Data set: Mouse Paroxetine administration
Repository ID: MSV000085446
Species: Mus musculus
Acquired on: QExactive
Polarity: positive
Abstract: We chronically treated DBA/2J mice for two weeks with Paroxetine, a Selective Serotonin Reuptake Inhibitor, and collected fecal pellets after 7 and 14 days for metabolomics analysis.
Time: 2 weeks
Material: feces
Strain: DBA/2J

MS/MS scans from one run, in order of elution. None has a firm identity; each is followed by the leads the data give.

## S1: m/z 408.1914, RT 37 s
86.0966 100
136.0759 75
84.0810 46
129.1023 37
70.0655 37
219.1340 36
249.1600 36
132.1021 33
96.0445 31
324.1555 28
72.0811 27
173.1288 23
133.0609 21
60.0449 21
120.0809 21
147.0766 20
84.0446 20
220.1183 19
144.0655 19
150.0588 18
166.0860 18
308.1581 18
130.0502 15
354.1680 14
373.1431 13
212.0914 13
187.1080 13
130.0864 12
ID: Small ions: 147.0766 C5H11N2O3+, 144.0655 C6H10NO3+, 136.0759 C8H10NO+, 130.0502 C5H8NO3+, 86.0966 C5H12N+, 84.0810 C5H10N+, 84.0446 C4H6NO+, 72.0811 C4H10N+, 70.0655 C4H8N+, 60.0449 C2H6NO+. Tentative formulas, best first: C15H30N5O6S+ 0.10.

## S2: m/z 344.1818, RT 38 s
70.0655 100 C4H8N+
72.0811 63 C4H10N+
118.0864 50 C5H12NO2+
209.0923 42 C10H13N2O3+
181.0973 42 C9H13N2O2+
86.0966 39 C5H12N+
116.0707 25 C5H10NO2+
84.0810 22 C5H10N+
84.0446 15 C4H6NO+
187.1076 13 C8H15N2O3+
230.1138 13 C9H16N3O4+
110.0714 12 C5H8N3+
215.1394 12 C10H19N2O3+
129.1024 11
185.1648 8 C10H21N2O+
163.0755 8 C10H11O2+
201.1236 8 C9H17N2O3+
171.1494 8 C9H19N2O+
102.0553 6 C4H8NO2+
130.0864 6 C6H12NO2+
183.1135 5 C9H15N2O2+
157.1339 5 C8H17N2O+
185.1289 5 C9H17N2O2+
326.1717 5 C15H24N3O5+ loss of H2O
183.1488 5 C10H19N2O+
71.0688 5
231.0978 4 C9H15N2O5+
105.0336 4 C7H5O+
ID: [M+H]+ of C15H25N3O6; a weak lead is Glu-Val-Pro, CC(C)C(NC(=O)C(N)CCC(=O)O)C(=O)N1CCCC1C(=O)O or something close to it. Estimated probability 0.60.
Possible structures for C15H25N3O6 [M+H]+ (probability): Glu-Val-Pro, CC(C)C(NC(=O)C(N)CCC(=O)O)C(=O)N1CCCC1C(=O)O (60%); Pro-Glu-Val, CC(C)C(NC(=O)C(CCC(=O)O)NC(=O)C1CCCN1)C(=O)O (3%); none of these (37%)

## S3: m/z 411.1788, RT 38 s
136.0759 100 C8H10NO+
72.0812 63 C4H10N+
327.1373 59
375.1574 48 C19H23N2O6+ loss of 2 H2O
357.1470 47
84.0810 46 C5H10N+
203.1029 44 C8H15N2O4+
74.0604 33 C3H8NO+
140.0709 32 C7H10NO2+
182.0811 32 C9H12NO3+
86.0966 31 C5H12N+
250.1073 31 C13H16NO4+
231.0979 29 C9H15N2O5+
150.0915 28 C9H12NO+
70.0655 27 C4H8N+
235.1447 27 C13H19N2O2+
116.0708 24 C5H10NO2+
393.1708 24
120.0810 23
216.1235 20 C10H18NO4+
84.0446 19 C4H6NO+
110.0714 18
102.0550 16 C4H8NO2+
165.0551 16 C9H9O3+
376.1595 15
228.0694 14
185.0917 14 C8H13N2O3+
129.1021 13
ID: Tentative composition C19H27N2O8+. This scan alone may not settle the call. Estimated probability 0.55.
